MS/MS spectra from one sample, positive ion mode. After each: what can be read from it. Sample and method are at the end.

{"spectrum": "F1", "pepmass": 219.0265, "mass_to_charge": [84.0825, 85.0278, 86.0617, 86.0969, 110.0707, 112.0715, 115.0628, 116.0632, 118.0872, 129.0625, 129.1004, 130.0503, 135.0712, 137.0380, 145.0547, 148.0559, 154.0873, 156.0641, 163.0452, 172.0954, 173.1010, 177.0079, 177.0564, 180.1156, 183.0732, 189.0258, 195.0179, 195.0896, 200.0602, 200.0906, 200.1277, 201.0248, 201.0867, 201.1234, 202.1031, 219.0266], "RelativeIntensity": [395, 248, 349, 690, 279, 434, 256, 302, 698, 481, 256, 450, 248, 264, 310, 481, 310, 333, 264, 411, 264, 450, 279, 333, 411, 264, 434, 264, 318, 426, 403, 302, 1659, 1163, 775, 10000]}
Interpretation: Likely inorganic or metal-containing ion. A better scan would help confirm this. Retention time: 0.3 min.

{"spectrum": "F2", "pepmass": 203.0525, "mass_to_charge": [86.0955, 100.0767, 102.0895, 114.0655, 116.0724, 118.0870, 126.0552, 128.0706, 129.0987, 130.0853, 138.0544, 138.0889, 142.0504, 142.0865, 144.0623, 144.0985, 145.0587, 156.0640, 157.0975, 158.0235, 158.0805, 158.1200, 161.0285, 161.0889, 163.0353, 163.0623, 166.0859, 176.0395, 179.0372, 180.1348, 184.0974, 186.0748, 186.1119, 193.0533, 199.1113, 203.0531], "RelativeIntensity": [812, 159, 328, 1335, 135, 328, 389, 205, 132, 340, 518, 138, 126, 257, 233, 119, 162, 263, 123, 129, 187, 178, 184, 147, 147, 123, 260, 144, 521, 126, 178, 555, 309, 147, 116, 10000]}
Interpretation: By mass alone: 126.0552 C6H8NO2+. Retention time: 0.3 min.

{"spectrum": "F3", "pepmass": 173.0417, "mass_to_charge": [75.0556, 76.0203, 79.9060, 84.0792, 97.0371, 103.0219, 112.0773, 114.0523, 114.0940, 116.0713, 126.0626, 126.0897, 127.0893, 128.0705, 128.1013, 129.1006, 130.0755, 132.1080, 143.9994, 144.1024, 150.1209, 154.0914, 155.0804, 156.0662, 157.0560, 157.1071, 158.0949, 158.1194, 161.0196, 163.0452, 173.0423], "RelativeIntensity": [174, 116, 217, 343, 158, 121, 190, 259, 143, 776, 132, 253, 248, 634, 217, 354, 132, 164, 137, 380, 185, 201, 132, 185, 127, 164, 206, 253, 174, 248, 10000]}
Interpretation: Unknown. Retention time: 0.3 min.

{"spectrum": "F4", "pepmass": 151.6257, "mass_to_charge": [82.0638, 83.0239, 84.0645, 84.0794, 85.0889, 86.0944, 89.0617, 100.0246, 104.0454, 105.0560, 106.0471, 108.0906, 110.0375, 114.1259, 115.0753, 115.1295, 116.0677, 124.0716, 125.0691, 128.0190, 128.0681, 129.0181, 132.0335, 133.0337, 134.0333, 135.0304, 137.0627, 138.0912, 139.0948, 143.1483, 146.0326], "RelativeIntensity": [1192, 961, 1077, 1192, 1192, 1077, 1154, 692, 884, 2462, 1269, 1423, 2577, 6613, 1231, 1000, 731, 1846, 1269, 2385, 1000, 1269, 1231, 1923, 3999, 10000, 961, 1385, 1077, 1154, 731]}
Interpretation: Unknown. Retention time: 0.3 min.

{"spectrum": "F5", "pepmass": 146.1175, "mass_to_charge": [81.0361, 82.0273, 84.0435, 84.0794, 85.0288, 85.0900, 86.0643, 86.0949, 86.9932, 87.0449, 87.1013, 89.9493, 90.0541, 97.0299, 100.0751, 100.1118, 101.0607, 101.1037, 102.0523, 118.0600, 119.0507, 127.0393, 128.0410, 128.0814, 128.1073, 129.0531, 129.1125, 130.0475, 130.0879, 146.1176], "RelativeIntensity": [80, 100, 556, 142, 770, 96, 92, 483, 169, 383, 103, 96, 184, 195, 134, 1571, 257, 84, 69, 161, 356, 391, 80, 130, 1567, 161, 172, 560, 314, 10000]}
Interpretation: Composition C7H16NO2+; not identified further. Likely class: Carboxylic acids and derivatives. A better scan would help confirm this. Retention time: 0.3 min.
Peaks:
- 146.1176 = precursor
- 128.1073 = C7H14NO+ loss of H2O
- 100.1118 = C6H14N+ loss of CH2O2
- 100.0751 = C5H10NO+ loss of C2H6O
- 90.0541 = C3H8NO2+ loss of C4H8
- 87.0449 = C4H7O2+ loss of C3H9N
- 84.0435 = C4H6NO+ loss of C3H10O

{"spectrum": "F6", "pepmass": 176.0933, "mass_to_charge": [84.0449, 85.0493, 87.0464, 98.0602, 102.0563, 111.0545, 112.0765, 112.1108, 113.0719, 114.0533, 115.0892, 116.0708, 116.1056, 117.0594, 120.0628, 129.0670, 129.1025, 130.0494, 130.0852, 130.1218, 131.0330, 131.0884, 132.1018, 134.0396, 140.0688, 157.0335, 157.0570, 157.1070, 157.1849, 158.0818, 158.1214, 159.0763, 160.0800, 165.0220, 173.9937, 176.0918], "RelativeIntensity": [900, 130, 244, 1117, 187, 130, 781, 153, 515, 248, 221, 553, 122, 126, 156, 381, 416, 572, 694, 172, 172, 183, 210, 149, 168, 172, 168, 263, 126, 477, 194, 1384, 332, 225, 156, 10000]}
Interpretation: Precursor loses H2O to 158.0818, CH2O2 + H2O to 112.0765. By mass alone: 132.1018 C6H14NO2+, 116.0708 C5H10NO2+, 111.0545 C5H7N2O+, 98.0602 C5H8NO+, 84.0449 C4H6NO+. Often a marker: 84.0449 (glutamate or glutamine fragment); isomers are possible. Retention time: 0.3 min.

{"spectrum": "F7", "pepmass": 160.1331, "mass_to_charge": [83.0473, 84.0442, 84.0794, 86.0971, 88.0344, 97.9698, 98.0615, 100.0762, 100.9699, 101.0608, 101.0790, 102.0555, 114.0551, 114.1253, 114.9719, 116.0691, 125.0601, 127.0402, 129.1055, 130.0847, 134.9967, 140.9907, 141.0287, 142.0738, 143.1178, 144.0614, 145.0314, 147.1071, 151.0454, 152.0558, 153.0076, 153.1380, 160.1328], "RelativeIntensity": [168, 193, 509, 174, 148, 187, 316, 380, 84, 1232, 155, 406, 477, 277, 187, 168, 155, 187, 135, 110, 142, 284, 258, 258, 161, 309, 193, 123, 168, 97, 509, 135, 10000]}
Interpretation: Composition C8H18NO2+; not identified further. Retention time: 0.3 min.

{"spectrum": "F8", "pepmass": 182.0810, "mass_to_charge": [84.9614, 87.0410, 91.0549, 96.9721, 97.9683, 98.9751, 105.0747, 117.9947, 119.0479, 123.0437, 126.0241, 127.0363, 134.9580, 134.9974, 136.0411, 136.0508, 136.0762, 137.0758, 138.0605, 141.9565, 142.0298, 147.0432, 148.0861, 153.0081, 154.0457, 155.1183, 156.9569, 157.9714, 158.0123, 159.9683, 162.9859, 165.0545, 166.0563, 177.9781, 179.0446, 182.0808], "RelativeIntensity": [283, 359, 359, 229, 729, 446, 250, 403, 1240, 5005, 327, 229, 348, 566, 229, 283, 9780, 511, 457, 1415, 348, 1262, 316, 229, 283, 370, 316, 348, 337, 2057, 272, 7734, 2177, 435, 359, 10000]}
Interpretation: Best structure, with high confidence: Tyrosine, NC(Cc1ccc(O)cc1)C(=O)O (C9H11NO3, [M+H]+). Likely class: Carboxylic acids and derivatives. A better scan would help confirm this. Retention time: 0.3 min.
Chance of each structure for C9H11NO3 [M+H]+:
- 91% Tyrosine, NC(Cc1ccc(O)cc1)C(=O)O
- 9% none of these
Peaks:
- 182.0808 = precursor
- 165.0545 = C9H9O3+ loss of NH3
- 147.0432 = C9H7O2+ loss of H2O + NH3
- 136.0762 = C8H10NO+ tyrosine immonium
- 123.0437 = C7H7O2+ loss of C2H5NO

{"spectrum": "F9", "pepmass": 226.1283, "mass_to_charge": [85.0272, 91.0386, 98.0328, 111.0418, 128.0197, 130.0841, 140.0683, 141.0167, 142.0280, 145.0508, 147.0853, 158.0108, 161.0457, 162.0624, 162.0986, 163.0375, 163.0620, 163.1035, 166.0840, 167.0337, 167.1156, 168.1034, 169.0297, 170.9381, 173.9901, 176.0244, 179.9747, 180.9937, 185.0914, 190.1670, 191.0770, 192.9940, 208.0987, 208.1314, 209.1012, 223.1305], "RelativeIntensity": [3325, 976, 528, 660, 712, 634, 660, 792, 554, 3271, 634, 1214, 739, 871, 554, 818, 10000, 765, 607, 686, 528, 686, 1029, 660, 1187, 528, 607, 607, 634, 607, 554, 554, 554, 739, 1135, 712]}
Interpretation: Ion C8H20NO6+, likely [M+NH4]+ of C8H16O6; structure open. Retention time: 0.4 min.

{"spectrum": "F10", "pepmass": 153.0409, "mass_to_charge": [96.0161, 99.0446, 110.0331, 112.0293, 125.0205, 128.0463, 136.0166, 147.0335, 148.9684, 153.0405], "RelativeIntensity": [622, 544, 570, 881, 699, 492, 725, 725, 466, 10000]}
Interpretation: Best ion formula, uncertain: C5H5N4O2+. Retention time: 0.5 min.

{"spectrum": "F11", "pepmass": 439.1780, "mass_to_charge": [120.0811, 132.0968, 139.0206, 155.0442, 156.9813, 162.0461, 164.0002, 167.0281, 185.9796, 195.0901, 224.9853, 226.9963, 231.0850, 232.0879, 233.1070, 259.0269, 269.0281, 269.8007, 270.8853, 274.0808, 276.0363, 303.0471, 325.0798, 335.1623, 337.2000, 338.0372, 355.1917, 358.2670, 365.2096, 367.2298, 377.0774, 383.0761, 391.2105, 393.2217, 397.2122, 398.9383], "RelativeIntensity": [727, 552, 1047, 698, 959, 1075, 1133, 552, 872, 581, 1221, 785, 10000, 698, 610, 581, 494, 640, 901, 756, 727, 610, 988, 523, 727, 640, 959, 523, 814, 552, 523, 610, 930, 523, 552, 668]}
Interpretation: Best ion formula, uncertain: C16H32NaO12+. This ion alone may not settle the call. Retention time: 0.7 min.
Peaks:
- 231.0850 = C10H15O6+
- 224.9853 = C3H6NaO10+

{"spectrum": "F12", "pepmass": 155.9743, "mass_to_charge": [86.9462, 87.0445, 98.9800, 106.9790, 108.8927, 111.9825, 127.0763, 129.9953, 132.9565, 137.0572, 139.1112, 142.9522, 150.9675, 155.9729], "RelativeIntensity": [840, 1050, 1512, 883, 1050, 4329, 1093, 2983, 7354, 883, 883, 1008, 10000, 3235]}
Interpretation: Likely inorganic or metal-containing ion. Retention time: 1.0 min.

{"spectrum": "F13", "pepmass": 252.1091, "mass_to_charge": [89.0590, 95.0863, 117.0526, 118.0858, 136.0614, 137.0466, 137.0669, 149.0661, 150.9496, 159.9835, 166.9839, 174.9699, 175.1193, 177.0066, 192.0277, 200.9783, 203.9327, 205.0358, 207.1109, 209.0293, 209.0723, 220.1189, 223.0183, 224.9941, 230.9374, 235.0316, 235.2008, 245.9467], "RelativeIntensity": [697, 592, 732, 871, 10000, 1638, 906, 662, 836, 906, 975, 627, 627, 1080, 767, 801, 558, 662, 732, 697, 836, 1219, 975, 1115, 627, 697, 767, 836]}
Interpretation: Ion C10H14N5O3+, likely [M+H]+ of C10H13N5O3; structure open. Retention time: 1.1 min.
Chance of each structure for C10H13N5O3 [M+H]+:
- 11% cordycepin, Nc1ncnc2c1ncn2C1OC(CO)CC1O
- 4% 5'-deoxyadenosine, CC1OC(n2cnc3c(N)ncnc32)C(O)C1O
- 3% Deoxyadenosine, Nc1ncnc2c1ncn2C1CC(O)C(CO)O1
- 82% none of these
Peaks:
- 137.0466 = C7H7NO2+•
- 136.0614 = C5H6N5+
- 95.0863 = C7H11+
- 89.0590 = C4H9O2+

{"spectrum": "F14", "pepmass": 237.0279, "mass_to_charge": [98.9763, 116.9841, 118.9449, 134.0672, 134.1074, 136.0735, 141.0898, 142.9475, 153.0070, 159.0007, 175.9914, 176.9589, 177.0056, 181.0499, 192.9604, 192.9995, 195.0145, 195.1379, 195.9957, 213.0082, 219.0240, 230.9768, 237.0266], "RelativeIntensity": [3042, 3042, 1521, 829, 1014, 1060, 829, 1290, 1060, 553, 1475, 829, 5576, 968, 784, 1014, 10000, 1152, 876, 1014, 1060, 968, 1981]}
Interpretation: Likely metal adduct ion. A better scan would help confirm this. Retention time: 1.1 min.

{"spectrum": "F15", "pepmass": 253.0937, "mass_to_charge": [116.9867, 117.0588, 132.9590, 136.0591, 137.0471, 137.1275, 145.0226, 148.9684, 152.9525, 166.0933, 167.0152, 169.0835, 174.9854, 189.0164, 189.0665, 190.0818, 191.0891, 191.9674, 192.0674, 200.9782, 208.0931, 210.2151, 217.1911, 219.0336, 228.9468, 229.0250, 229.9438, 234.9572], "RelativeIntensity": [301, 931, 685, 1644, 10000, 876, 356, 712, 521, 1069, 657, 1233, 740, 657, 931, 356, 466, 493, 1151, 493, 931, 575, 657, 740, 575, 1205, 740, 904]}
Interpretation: Tentatively Deoxyinosine, O=c1[nH]cnc2c1ncn2C1CC(O)C(CO)O1 or a related isomer (C10H12N4O4, [M+H]+). A better scan would help confirm this. Retention time: 1.4 min.
Chance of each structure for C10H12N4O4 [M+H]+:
- 31% Deoxyinosine, O=c1[nH]cnc2c1ncn2C1CC(O)C(CO)O1
- 6% O=c1[nH]cnc2c1ncn2C1OC(CO)CC1O
- 63% none of these
Peaks:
- 169.0835 = C7H11N3O2+•
- 137.0471 = C7H7NO2+•

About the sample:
Species: Mus musculus
Mass spectrometer: maXis
Study: CalTech murine model autism study
Tags: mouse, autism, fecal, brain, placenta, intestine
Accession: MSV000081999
